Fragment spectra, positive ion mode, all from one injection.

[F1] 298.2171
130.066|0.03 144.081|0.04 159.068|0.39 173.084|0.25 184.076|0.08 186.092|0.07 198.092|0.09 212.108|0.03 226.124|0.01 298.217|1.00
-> [M+H]+ of C20H27NO; a weak lead is CCCCCCCCC=CCc1cc(=O)c2ccccc2[nH]1 or something close to it. Class: Quinolines and derivatives. Confidence 0.62. It comes off at 703 s.
Assigned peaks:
- 130.066 C9H8N+
- 144.081 C10H10N+
- 159.068 C10H9NO+•
- 173.084 C11H11NO+•
- 184.076 C12H10NO+
- 186.092 C12H12NO+
- 198.092 C13H12NO+
- 212.108 C14H14NO+
- 298.217 C20H28NO+ precursor
Structure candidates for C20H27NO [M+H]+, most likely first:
- 2-[(Z)-dec-3-enyl]-1-methylquinolin-4-one, CCCCCCC=CCCc1cc(=O)c2ccccc2n1C (30%)
- 3-ethyl-2-non-2-enyl-1H-quinolin-4-one, CCCCCCC=CCc1[nH]c2ccccc2c(=O)c1CC (9%)
- CCCCCCCCC=CCc1cc(=O)c2ccccc2[nH]1 (9%)
- 2-dec-2-enyl-3-methyl-1H-quinolin-4-one, CCCCCCCC=CCc1[nH]c2ccccc2c(=O)c1C (in silico) (4%)
- something else (48%)

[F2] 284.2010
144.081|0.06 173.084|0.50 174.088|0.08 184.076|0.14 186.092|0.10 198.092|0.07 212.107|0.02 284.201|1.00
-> [M+H]+ of C19H25NO; best candidate, uncertain: 3-methyl-2-[(E)-non-2-enyl]-1H-quinolin-4-one, CCCCCCC=CCc1[nH]c2ccccc2c(=O)c1C. Class: Quinolines and derivatives. Confidence 0.62. It comes off at 704 s.
Assigned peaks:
- 144.081 C10H10N+
- 173.084 C11H11NO+•
- 184.076 C12H10NO+
- 186.092 C12H12NO+
- 198.092 C13H12NO+
- 212.107 C14H14NO+
- 284.201 C19H26NO+ precursor
Structure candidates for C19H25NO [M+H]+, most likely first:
- 3-methyl-2-[(E)-non-2-enyl]-1H-quinolin-4-one, CCCCCCC=CCc1[nH]c2ccccc2c(=O)c1C (62%)
- 2-methyl-3-[(Z)-non-2-enyl]-1H-quinolin-4-one, CCCCCCC=CCc1c(C)[nH]c2ccccc2c1=O (6%)
- something else (32%)

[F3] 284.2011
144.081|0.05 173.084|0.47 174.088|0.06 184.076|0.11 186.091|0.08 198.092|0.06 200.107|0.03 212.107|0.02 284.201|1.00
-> [M+H]+ of C19H25NO; best candidate, uncertain: 3-methyl-2-[(E)-non-2-enyl]-1H-quinolin-4-one, CCCCCCC=CCc1[nH]c2ccccc2c(=O)c1C. Class: Quinolines and derivatives. Confidence 0.62. It comes off at 706 s.
Assigned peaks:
- 144.081 C10H10N+
- 173.084 C11H11NO+•
- 184.076 C12H10NO+
- 186.091 C12H12NO+
- 198.092 C13H12NO+
- 200.107 C13H14NO+
- 212.107 C14H14NO+
- 284.201 C19H26NO+ precursor
Structure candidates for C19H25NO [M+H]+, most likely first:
- 3-methyl-2-[(E)-non-2-enyl]-1H-quinolin-4-one, CCCCCCC=CCc1[nH]c2ccccc2c(=O)c1C (62%)
- 2-methyl-3-[(Z)-non-2-enyl]-1H-quinolin-4-one, CCCCCCC=CCc1c(C)[nH]c2ccccc2c1=O (6%)
- something else (32%)

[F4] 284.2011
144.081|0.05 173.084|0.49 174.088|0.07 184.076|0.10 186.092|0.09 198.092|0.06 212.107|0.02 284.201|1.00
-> [M+H]+ of C19H25NO; best candidate, uncertain: 3-methyl-2-[(E)-non-2-enyl]-1H-quinolin-4-one, CCCCCCC=CCc1[nH]c2ccccc2c(=O)c1C. Class: Quinolines and derivatives. Confidence 0.62. It comes off at 707 s.
Assigned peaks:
- 144.081 C10H10N+
- 173.084 C11H11NO+•
- 184.076 C12H10NO+
- 186.092 C12H12NO+
- 198.092 C13H12NO+
- 284.201 C19H26NO+ precursor
Structure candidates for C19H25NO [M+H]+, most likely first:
- 3-methyl-2-[(E)-non-2-enyl]-1H-quinolin-4-one, CCCCCCC=CCc1[nH]c2ccccc2c(=O)c1C (62%)
- 2-methyl-3-[(Z)-non-2-enyl]-1H-quinolin-4-one, CCCCCCC=CCc1c(C)[nH]c2ccccc2c1=O (6%)
- something else (32%)

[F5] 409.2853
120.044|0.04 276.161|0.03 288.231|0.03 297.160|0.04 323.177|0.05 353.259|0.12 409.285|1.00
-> Ion C26H37N2O2+, likely [M+H]+ of C26H36N2O2; structure open. Confidence 0.80. It comes off at 714 s.
Assigned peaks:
- 120.044 C7H6NO+
- 297.160 C18H21N2O2+
- 353.259 C23H33N2O+
- 409.285 C26H37N2O2+ precursor

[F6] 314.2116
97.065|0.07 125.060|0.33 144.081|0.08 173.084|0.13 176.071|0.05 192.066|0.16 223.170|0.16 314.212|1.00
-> Tentative composition C20H28NO2+. Confidence 0.73. It comes off at 717 s.
Assigned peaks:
- 97.065 C6H9O+
- 125.060 C7H9O2+
- 144.081 C10H10N+
- 173.084 C11H11NO+•
- 176.071 C10H10NO2+
- 223.170 C14H23O2+
- 314.212 C20H28NO2+ precursor
Structure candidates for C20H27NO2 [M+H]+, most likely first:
- 1-methyl-2-(9-oxodecyl)quinolin-4-one, CC(=O)CCCCCCCCc1cc(=O)c2ccccc2n1C (13%)
- something else (87%)

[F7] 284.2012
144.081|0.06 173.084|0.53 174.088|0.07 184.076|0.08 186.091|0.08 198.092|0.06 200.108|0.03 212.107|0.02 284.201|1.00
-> [M+H]+ of C19H25NO; best candidate, uncertain: 3-methyl-2-[(E)-non-2-enyl]-1H-quinolin-4-one, CCCCCCC=CCc1[nH]c2ccccc2c(=O)c1C. Confidence 0.62. It comes off at 719 s.
Assigned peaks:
- 144.081 C10H10N+
- 173.084 C11H11NO+•
- 184.076 C12H10NO+
- 186.091 C12H12NO+
- 198.092 C13H12NO+
- 200.108 C13H14NO+
- 284.201 C19H26NO+ precursor
Structure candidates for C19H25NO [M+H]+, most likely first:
- 3-methyl-2-[(E)-non-2-enyl]-1H-quinolin-4-one, CCCCCCC=CCc1[nH]c2ccccc2c(=O)c1C (62%)
- 2-methyl-3-[(Z)-non-2-enyl]-1H-quinolin-4-one, CCCCCCC=CCc1c(C)[nH]c2ccccc2c1=O (6%)
- something else (32%)

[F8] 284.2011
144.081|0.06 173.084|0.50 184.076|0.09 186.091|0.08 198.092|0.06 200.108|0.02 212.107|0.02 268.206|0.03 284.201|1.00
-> [M+H]+ of C19H25NO; best candidate, uncertain: 3-methyl-2-[(E)-non-2-enyl]-1H-quinolin-4-one, CCCCCCC=CCc1[nH]c2ccccc2c(=O)c1C. Class: Quinolines and derivatives. Confidence 0.61. It comes off at 721 s.
Assigned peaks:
- 144.081 C10H10N+
- 173.084 C11H11NO+•
- 184.076 C12H10NO+
- 186.091 C12H12NO+
- 198.092 C13H12NO+
- 200.108 C13H14NO+
- 212.107 C14H14NO+
- 284.201 C19H26NO+ precursor
Structure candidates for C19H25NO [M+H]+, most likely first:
- 3-methyl-2-[(E)-non-2-enyl]-1H-quinolin-4-one, CCCCCCC=CCc1[nH]c2ccccc2c(=O)c1C (61%)
- 2-methyl-3-[(Z)-non-2-enyl]-1H-quinolin-4-one, CCCCCCC=CCc1c(C)[nH]c2ccccc2c1=O (6%)
- something else (33%)

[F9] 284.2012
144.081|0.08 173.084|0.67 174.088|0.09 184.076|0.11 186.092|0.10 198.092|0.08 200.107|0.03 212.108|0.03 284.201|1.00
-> [M+H]+ of C19H25NO; best candidate, uncertain: 3-methyl-2-[(E)-non-2-enyl]-1H-quinolin-4-one, CCCCCCC=CCc1[nH]c2ccccc2c(=O)c1C. Confidence 0.62. It comes off at 722 s.
Assigned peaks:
- 144.081 C10H10N+
- 173.084 C11H11NO+•
- 184.076 C12H10NO+
- 186.092 C12H12NO+
- 198.092 C13H12NO+
- 200.107 C13H14NO+
- 284.201 C19H26NO+ precursor
Structure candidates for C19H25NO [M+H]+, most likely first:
- 3-methyl-2-[(E)-non-2-enyl]-1H-quinolin-4-one, CCCCCCC=CCc1[nH]c2ccccc2c(=O)c1C (62%)
- 2-methyl-3-[(Z)-non-2-enyl]-1H-quinolin-4-one, CCCCCCC=CCc1c(C)[nH]c2ccccc2c1=O (6%)
- something else (32%)

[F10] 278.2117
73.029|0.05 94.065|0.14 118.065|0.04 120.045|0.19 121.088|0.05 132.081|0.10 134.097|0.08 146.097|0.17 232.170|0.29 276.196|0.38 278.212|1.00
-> Ion C17H28NO2+, likely [M+H]+ of C17H27NO2; structure open. Confidence 0.90. It comes off at 723 s.
Assigned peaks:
- 73.029 C3H5O2+
- 94.065 C6H8N+
- 118.065 C8H8N+
- 120.045 C7H6NO+
- 121.088 C8H11N+•
- 132.081 C9H10N+
- 134.097 C9H12N+
- 146.097 C10H12N+
- 232.170 C15H22NO+
- 278.212 C17H28NO2+ precursor
Structure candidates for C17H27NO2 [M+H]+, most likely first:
- CCCCCCCCNc1ccc(C(=O)CCO)cc1 (in silico) (6%)
- 4-decyl-1-methylpyridin-1-ium-3-carboxylate, CCCCCCCCCCc1cc[n+](C)cc1C(=O)[O-] (4%)
- something else (90%)

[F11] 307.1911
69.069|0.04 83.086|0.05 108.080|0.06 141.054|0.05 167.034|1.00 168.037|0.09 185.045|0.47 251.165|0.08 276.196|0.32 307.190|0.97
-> Tentative composition C18H27O4+. Confidence 0.60. It comes off at 728 s.
Assigned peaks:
- 69.069 C5H9+
- 83.086 C6H11+
- 141.054 C7H9O3+
- 167.034 C8H7O4+
- 251.165 C15H23O3+
- 307.190 C18H27O4+ precursor
Structure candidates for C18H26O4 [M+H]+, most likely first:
- Iso-malleicyprol, CCCCCCCC=C(C)C(=O)c1cc(C2(O)CC2)oc1O (8%)
- 1-(2-hydroxy-5-propanoylfuran-3-yl)-2-methyldec-2-en-1-one, CCCCCCCC=C(C)C(=O)c1cc(C(=O)CC)oc1O (8%)
- something else (84%)

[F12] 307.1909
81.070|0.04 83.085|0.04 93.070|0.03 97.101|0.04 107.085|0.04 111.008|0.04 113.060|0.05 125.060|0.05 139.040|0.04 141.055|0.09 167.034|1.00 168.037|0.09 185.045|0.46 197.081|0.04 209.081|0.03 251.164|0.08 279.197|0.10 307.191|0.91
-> Ion C18H27O4+, likely [M+H]+ of C18H26O4; structure open. Confidence 0.80. It comes off at 729 s.
Assigned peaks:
- 111.008 C5H3O3+
- 113.060 C6H9O2+
- 125.060 C7H9O2+
- 141.055 C7H9O3+
- 167.034 C8H7O4+
- 251.164 C15H23O3+
- 307.191 C18H27O4+ precursor
Structure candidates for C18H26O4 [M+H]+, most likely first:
- 1-(2-hydroxy-5-propanoylfuran-3-yl)-2-methyldec-2-en-1-one, CCCCCCCC=C(C)C(=O)c1cc(C(=O)CC)oc1O (20%)
- Iso-malleicyprol, CCCCCCCC=C(C)C(=O)c1cc(C2(O)CC2)oc1O (17%)
- something else (63%)

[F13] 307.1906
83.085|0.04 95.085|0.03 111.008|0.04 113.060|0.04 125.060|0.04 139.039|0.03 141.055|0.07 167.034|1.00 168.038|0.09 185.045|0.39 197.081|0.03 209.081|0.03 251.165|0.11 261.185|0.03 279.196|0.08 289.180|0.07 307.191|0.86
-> Ion C18H27O4+, likely [M+H]+ of C18H26O4; structure open. Confidence 0.80. It comes off at 732 s.
Assigned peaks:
- 113.060 C6H9O2+
- 141.055 C7H9O3+
- 167.034 C8H7O4+
- 251.165 C15H23O3+
- 279.196 C17H27O3+
- 289.180 C18H25O3+
- 307.191 C18H27O4+ precursor
Structure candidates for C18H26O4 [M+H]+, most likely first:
- 1-(2-hydroxy-5-propanoylfuran-3-yl)-2-methyldec-2-en-1-one, CCCCCCCC=C(C)C(=O)c1cc(C(=O)CC)oc1O (20%)
- Iso-malleicyprol, CCCCCCCC=C(C)C(=O)c1cc(C2(O)CC2)oc1O (17%)
- something else (63%)

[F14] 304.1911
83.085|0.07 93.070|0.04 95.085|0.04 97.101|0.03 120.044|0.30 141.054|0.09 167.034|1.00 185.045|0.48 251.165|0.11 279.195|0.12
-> By mass alone: 141.054 C7H9O3+, 83.085 C6H11+. No confident formula. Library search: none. It comes off at 732 s.

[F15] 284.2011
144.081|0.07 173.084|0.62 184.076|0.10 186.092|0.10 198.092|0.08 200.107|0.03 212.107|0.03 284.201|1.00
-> [M+H]+ of C19H25NO; best candidate, uncertain: 3-methyl-2-[(E)-non-2-enyl]-1H-quinolin-4-one, CCCCCCC=CCc1[nH]c2ccccc2c(=O)c1C. Class: Quinolines and derivatives. Confidence 0.61. It comes off at 736 s.
Assigned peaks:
- 144.081 C10H10N+
- 173.084 C11H11NO+•
- 184.076 C12H10NO+
- 186.092 C12H12NO+
- 198.092 C13H12NO+
- 200.107 C13H14NO+
- 212.107 C14H14NO+
- 284.201 C19H26NO+ precursor
Structure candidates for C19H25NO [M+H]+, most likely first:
- 3-methyl-2-[(E)-non-2-enyl]-1H-quinolin-4-one, CCCCCCC=CCc1[nH]c2ccccc2c(=O)c1C (61%)
- 2-methyl-3-[(Z)-non-2-enyl]-1H-quinolin-4-one, CCCCCCC=CCc1c(C)[nH]c2ccccc2c1=O (6%)
- something else (33%)

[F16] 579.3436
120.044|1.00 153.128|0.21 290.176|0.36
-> Tentative composition C34H47N2O6+. Confidence 0.65. It comes off at 738 s.
Assigned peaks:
- 120.044 C7H6NO+
- 153.128 C10H17O+
- 290.176 C17H24NO3+

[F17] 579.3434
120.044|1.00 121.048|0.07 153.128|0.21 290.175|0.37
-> Tentative composition C34H47N2O6+. Confidence 0.65. It comes off at 739 s.
Assigned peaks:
- 120.044 C7H6NO+
- 153.128 C10H17O+
- 290.175 C17H24NO3+

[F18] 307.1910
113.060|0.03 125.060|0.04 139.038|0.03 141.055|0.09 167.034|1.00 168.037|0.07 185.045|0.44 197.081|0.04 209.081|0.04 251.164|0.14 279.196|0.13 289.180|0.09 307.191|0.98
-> Ion C18H27O4+, likely [M+H]+ of C18H26O4; structure open. Confidence 0.80. It comes off at 744 s.
Assigned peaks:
- 125.060 C7H9O2+
- 141.055 C7H9O3+
- 167.034 C8H7O4+
- 197.081 C10H13O4+
- 251.164 C15H23O3+
- 279.196 C17H27O3+
- 289.180 C18H25O3+
- 307.191 C18H27O4+ precursor
Structure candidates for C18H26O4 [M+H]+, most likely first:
- 1-(2-hydroxy-5-propanoylfuran-3-yl)-2-methyldec-2-en-1-one, CCCCCCCC=C(C)C(=O)c1cc(C(=O)CC)oc1O (20%)
- Iso-malleicyprol, CCCCCCCC=C(C)C(=O)c1cc(C2(O)CC2)oc1O (17%)
- something else (63%)

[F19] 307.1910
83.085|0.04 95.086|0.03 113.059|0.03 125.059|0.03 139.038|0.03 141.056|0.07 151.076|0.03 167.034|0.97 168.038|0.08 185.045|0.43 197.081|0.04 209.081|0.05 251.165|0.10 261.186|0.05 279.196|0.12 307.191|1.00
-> Ion C18H27O4+, likely [M+H]+ of C18H26O4; structure open. Confidence 0.80. It comes off at 746 s.
Assigned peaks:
- 141.056 C7H9O3+
- 167.034 C8H7O4+
- 197.081 C10H13O4+
- 209.081 C11H13O4+
- 251.165 C15H23O3+
- 261.186 C17H25O2+
- 279.196 C17H27O3+
- 307.191 C18H27O4+ precursor
Structure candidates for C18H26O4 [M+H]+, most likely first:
- 1-(2-hydroxy-5-propanoylfuran-3-yl)-2-methyldec-2-en-1-one, CCCCCCCC=C(C)C(=O)c1cc(C(=O)CC)oc1O (20%)
- Iso-malleicyprol, CCCCCCCC=C(C)C(=O)c1cc(C2(O)CC2)oc1O (17%)
- something else (63%)

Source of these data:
Organism or sample type: Burkholderia thailandensis
Instrument: impact II
Preparation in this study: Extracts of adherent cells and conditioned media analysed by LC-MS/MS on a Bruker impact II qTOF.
Strain: E264
Material: bacterial culture extract
Project: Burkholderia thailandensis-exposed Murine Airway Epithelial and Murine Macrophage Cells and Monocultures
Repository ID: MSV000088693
